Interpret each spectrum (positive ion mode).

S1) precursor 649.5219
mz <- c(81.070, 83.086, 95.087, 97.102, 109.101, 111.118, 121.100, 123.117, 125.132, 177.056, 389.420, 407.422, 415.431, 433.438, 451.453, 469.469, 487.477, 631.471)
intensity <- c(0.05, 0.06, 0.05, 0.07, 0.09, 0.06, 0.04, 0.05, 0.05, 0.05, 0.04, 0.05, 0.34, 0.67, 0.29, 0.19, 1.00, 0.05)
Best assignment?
C36H73O9+; most likely C36H72O9 as [M+H]+. No structure assigned. It comes off at 549 s.
Candidates for C36H72O9 [M+H]+, with the chance of each: 1-(O-glucopyranosyl)-(1,3R,27S,29R)-triacontanetetrol, CC(O)CC(O)CCCCCCCCCCCCCCCCCCCCCCCC(O)CCOC1OC(CO)C(O)C(O)C1O: 0.44 | not listed: 0.56

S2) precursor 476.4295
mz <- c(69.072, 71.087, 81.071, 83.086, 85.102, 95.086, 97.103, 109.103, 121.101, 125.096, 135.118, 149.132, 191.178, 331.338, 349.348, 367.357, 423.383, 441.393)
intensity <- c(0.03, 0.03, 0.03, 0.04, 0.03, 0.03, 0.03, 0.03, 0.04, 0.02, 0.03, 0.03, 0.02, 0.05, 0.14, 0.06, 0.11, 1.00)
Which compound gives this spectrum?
Losses from the precursor: H2O + NH3 to 441.393. Peaks explained: 441.393 C27H53O4+, 423.383 C27H51O3+, 349.348 C24H45O+. Probably MG 24:0;O, C27H54O5, as [M+NH4]+. It comes off at 550 s.

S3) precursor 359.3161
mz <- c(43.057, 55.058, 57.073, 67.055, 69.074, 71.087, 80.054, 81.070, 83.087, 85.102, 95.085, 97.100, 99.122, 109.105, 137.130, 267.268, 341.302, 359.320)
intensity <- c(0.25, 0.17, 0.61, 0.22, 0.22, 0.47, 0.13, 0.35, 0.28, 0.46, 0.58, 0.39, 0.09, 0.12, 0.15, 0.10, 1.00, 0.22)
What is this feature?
The ion is C21H43O4+. A better scan would help confirm this. It comes off at 567 s.

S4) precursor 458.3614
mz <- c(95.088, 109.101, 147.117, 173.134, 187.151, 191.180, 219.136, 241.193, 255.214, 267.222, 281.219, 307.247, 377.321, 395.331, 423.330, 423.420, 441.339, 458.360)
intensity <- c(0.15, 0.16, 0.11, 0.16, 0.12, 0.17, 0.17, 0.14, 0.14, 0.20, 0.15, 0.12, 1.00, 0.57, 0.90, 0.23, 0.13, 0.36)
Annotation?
Best ion formula, uncertain: C29H48NO3+. It comes off at 552 s.

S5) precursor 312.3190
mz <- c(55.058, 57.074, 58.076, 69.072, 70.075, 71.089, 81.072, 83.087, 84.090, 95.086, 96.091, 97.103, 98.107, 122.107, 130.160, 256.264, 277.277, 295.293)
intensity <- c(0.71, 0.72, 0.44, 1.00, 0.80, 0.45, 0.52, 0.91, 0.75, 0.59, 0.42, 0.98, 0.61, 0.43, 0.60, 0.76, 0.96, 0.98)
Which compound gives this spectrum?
Losses from the precursor: NH3 to 295.293. Fragments with one fitting formula: 97.103 C7H13+, 95.086 C7H11+, 83.087 C6H11+. Formula: undetermined. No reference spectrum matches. It comes off at 565 s.

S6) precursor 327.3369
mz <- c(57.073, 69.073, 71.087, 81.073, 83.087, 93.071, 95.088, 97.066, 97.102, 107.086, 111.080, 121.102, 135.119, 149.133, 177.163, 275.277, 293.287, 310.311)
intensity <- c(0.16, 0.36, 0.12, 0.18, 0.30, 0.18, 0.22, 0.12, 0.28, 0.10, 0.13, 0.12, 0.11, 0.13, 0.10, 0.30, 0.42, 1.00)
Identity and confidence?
Losses from the precursor: NH3 to 310.311. C20H43N2O+; most likely C20H42N2O as [M+H]+. No structure assigned. It comes off at 566 s.

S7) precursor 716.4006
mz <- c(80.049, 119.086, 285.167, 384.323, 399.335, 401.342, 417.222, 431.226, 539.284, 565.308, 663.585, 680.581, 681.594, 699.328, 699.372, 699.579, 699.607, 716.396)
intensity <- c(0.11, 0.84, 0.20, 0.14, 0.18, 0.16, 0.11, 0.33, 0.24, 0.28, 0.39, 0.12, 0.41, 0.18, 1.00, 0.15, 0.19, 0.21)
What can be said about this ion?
Losses from the precursor: NH3 to 699.372. Fragments with one fitting formula: 119.086 C9H11+. Formula: undetermined. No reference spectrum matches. It comes off at 555 s.

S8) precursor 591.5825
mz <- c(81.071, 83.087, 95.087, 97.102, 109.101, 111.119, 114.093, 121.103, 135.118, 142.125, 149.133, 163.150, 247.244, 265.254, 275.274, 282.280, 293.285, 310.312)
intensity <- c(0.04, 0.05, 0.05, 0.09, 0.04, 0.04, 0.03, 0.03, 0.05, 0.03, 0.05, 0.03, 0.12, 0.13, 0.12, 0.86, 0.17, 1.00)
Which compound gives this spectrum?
Assigned ions: 310.312 C20H40NO+, 293.285 C20H37O+, 282.280 C18H36NO+, 275.274 C20H35+, 265.254 C18H33O+, 247.244 C18H31+. Best ion formula, uncertain: C38H75N2O2+. It comes off at 562 s.

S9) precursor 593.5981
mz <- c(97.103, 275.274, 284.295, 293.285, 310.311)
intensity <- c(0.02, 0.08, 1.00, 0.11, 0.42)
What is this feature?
Best ion formula, uncertain: C38H77N2O2+. It comes off at 557 s.

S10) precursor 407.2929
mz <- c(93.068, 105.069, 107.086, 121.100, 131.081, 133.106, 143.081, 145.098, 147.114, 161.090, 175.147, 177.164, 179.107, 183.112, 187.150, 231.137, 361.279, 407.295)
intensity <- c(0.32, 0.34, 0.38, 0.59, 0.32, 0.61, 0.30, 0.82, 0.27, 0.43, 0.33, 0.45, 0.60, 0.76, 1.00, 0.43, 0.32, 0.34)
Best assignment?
Fragments with one fitting formula: 131.081 C5H11N2O2+, 107.086 C8H11+. Formula: undetermined. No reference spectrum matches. It comes off at 556 s.

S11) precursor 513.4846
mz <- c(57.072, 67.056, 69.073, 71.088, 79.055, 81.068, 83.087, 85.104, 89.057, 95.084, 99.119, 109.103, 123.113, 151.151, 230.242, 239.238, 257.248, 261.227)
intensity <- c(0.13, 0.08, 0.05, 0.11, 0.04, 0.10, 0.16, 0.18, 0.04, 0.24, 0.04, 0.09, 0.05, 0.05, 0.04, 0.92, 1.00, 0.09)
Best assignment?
Possibly a dimer of the ion at 257.248. Formula candidates: C32H65O4+ (40% of fragment height). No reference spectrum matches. It comes off at 557 s.

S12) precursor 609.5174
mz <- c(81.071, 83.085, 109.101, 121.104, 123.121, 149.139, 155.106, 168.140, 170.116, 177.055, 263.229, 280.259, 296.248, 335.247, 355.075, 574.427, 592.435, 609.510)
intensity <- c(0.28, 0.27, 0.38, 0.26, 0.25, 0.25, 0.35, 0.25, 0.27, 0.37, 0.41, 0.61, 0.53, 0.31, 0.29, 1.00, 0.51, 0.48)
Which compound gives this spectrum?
Fragments with one fitting formula: 168.140 C10H18NO+, 149.139 C5H17N4O+, 83.085 C6H11+, 81.071 C6H9+. Formula: undetermined. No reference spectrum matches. It comes off at 547 s.

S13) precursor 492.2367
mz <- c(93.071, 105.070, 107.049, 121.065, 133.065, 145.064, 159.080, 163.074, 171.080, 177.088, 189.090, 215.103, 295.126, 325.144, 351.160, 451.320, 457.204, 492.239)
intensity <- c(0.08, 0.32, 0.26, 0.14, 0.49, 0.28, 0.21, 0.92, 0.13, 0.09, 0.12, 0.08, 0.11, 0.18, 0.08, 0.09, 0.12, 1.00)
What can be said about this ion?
C29H34NO6+; most likely C29H30O6 as [M+NH4]+. No structure assigned. It comes off at 548 s.
Candidates for C29H30O6 [M+NH4]+, with the chance of each: c1ccc(OCC2CO2)c(Cc2cccc(Cc3ccccc3OCC3CO3)c2OCC2CO2)c1: 0.09 | CC(c1ccc(OCC2CO2)cc1)(c1ccc(OCC2CO2)cc1)c1ccc(OCC2CO2)cc1: 0.06 | c1cc(OCC2CO2)ccc1Cc1ccc(Cc2ccc(OCC3CO3)cc2)c(OCC2CO2)c1: 0.04 | not listed: 0.81

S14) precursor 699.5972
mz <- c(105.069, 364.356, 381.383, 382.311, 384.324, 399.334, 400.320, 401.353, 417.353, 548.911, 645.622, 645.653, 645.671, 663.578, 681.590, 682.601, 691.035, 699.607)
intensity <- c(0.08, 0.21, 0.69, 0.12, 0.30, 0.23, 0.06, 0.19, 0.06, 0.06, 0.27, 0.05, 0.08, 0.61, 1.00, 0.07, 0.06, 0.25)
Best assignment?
Losses from the precursor: H2O to 681.590, 2 H2O to 663.578. Formula: undetermined. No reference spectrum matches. It comes off at 567 s.

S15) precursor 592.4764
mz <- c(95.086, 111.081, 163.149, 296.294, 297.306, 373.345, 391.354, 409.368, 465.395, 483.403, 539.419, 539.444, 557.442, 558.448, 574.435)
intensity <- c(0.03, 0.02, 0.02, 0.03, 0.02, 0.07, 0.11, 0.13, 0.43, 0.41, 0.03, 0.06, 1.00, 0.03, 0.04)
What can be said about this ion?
Losses from the precursor: H2O + NH3 to 557.442. Fragments: 557.442 C32H61O7+, 483.403 C29H55O5+, 465.395 C29H53O4+. Tentatively bis[(2S)-2,3-dihydroxypropyl] hexacosanedioate, O=C(CCCCCCCCCCCCCCCCCCCCCCCCC(=O)OCC(O)CO)OCC(O)CO or a related isomer (C32H62O8, [M+NH4]+). It comes off at 550 s.
Candidates for C32H62O8 [M+NH4]+, with the chance of each: bis[(2S)-2,3-dihydroxypropyl] hexacosanedioate, O=C(CCCCCCCCCCCCCCCCCCCCCCCCC(=O)OCC(O)CO)OCC(O)CO: 0.51 | O=C(CCCCCCCCCCCCCCCCCCCCCCCCC(=O)OC(CO)CO)OC(CO)CO (in silico): 0.03 | not listed: 0.46

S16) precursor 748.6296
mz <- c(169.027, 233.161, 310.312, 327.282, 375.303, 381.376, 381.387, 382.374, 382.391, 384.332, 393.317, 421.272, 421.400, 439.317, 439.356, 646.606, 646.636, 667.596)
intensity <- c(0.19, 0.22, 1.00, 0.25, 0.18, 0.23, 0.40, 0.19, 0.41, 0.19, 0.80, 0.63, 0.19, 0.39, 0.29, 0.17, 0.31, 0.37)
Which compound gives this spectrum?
Formula: undetermined. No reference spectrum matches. It comes off at 563 s.

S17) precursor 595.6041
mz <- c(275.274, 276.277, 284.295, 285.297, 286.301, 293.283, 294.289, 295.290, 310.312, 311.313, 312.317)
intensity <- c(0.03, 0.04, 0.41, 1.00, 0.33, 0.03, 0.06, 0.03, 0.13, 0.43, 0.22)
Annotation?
Best ion formula, uncertain: C38H77N2O2+. What was isolated is the M+2 isotope of that ion. It comes off at 561 s.

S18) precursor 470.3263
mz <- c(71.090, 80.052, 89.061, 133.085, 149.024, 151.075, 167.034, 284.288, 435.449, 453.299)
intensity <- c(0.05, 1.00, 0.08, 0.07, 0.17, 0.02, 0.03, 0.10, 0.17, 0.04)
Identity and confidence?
The ion is C29H44NO4+. A better scan would help confirm this. Some main peaks are unassigned, so the spectrum may be mixed. It comes off at 560 s.

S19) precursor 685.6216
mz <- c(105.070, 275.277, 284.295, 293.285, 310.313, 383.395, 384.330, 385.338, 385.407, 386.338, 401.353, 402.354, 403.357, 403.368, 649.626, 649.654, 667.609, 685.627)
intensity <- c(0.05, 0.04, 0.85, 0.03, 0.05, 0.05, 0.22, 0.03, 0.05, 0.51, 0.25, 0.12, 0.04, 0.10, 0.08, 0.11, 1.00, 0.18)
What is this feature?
Losses from the precursor: H2O to 667.609. Main product ions: 667.609 C44H79N2O2+, 284.295 C18H38NO+. C44H81N2O3+; most likely C44H80N2O3 as [M+H]+. No structure assigned. Class: Fatty Acyls. It comes off at 557 s.
Candidates for C44H80N2O3 [M+H]+, with the chance of each: CCCCCCCCCCCCCCCCCC(=O)NCc1cccc(CNC(=O)CCCCCCCCCCC(O)CCCCCC)c1: 0.15 | CCCCCCCCCCCCCCCCCC(=O)NCc1cccc(CNC(=O)CCCCCCCCCCCCCCCCCO)c1 (in silico): 0.03 | not listed: 0.82

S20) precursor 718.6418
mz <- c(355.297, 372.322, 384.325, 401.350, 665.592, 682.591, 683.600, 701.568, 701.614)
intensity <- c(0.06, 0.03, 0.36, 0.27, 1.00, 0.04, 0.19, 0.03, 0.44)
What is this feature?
Losses from the precursor: NH3 to 701.614. C44H84N3O4+; most likely C44H80N2O4 as [M+NH4]+. No structure assigned. It comes off at 549 s.

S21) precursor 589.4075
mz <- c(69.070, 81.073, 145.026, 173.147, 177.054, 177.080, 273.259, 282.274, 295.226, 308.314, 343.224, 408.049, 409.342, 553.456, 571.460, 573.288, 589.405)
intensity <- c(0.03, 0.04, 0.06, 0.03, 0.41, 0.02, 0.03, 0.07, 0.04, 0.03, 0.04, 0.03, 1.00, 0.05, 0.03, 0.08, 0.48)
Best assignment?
Losses from the precursor: C6H12O6 to 409.342. Best ion formula, uncertain: C35H57O7+. A better scan would help confirm this. It comes off at 547 s.

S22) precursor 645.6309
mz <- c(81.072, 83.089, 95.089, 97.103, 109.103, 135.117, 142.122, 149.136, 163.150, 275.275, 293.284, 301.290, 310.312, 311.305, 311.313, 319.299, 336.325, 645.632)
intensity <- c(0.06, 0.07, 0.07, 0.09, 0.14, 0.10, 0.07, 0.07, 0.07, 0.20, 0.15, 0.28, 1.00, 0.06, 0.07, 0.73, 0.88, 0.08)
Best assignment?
Tentatively N-[6-[[(Z)-octadec-9-enoyl]amino]hexyl]octadec-9-enamide, CCCCCCCCC=CCCCCCCCC(=O)NCCCCCCNC(=O)CCCCCCCC=CCCCCCCCC or a related isomer (C42H80N2O2, [M+H]+). A better scan would help confirm this. It comes off at 564 s.
Candidates for C42H80N2O2 [M+H]+, with the chance of each: N-[6-[[(Z)-octadec-9-enoyl]amino]hexyl]octadec-9-enamide, CCCCCCCCC=CCCCCCCCC(=O)NCCCCCCNC(=O)CCCCCCCC=CCCCCCCCC: 0.65 | not listed: 0.35

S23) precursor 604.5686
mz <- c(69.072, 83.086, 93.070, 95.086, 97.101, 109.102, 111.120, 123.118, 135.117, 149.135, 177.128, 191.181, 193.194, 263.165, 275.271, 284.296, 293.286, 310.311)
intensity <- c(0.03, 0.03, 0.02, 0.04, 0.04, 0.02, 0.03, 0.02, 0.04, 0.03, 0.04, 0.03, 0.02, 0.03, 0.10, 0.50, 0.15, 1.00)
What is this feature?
Formula candidates: C39H74NO3+ (84% of fragment height). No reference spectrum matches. It comes off at 564 s.

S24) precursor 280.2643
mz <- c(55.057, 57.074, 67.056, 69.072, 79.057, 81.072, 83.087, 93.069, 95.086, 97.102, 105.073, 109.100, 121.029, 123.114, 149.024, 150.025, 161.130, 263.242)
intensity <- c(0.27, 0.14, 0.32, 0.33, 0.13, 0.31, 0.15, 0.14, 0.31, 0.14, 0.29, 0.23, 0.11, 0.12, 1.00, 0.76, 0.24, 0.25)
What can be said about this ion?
The ion is C18H34NO+. A better scan would help confirm this. Some main peaks are unassigned, so the spectrum may be mixed. It comes off at 552 s.

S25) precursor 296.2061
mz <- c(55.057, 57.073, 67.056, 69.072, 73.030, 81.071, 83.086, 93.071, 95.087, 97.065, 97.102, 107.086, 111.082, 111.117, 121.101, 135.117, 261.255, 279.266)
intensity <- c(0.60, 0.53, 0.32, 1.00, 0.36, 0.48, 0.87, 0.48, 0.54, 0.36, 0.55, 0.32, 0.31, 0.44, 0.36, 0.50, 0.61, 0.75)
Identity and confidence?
Fragments with one fitting formula: 111.117 C8H15+, 107.086 C8H11+, 97.102 C7H13+, 95.087 C7H11+, 93.071 C7H9+, 83.086 C6H11+, 81.071 C6H9+, 73.030 C3H5O2+. Formula: undetermined. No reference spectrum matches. It comes off at 549 s.

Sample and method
Source given for the study: unidentified soil organisms
MS platform: TripleTOF 5600
Study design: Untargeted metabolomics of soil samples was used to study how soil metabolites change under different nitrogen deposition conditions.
Method: positive mode, TripleTOF 5600
Material: soil
Data set: Nitrogen deposition soil samples
